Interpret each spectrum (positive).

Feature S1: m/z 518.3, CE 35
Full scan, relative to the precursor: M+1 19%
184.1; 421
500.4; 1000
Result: Composition C26H49NO7P+; not identified further. A better scan would help confirm this. Retention 37.7 min.

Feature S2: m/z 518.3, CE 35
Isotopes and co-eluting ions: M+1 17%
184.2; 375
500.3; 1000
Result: Composition C26H49NO7P+; not identified further. A better scan would help confirm this. Retention 37.6 min.

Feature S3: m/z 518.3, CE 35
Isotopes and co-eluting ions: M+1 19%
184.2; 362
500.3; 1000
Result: Tentative composition C26H49NO7P+. A better scan would help confirm this. (p = 0.69). Retention 37.5 min.

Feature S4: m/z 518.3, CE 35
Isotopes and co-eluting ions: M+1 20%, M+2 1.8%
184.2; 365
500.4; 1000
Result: Composition C26H49NO7P+; not identified further. A better scan would help confirm this. Retention 37.6 min.

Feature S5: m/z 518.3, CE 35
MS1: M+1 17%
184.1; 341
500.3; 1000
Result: Tentative composition C26H49NO7P+. A better scan would help confirm this. Retention 37.5 min.

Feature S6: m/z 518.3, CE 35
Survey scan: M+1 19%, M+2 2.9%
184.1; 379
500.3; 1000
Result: Tentative composition C26H49NO7P+. A better scan would help confirm this. Retention 37.6 min.

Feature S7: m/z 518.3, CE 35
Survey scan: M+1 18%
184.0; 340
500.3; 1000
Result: Tentative composition C26H49NO7P+. A better scan would help confirm this. Retention 37.5 min.

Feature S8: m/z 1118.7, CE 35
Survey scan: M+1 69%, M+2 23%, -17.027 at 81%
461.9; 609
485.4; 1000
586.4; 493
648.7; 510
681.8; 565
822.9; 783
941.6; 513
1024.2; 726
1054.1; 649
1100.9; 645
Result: Tentative composition C60H96N9O11+. This ion alone may not settle the call. Retention 37.8 min.

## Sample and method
Study organism: Brassica oleracea var. capitata
Mass spectrometer: LTQ-FT (Thermo Fisher Scientific)
Sample metadata: organism: Brassica oleracea var. capitata; tissue: leaf; cultivar: Teruyoshi
Dataset: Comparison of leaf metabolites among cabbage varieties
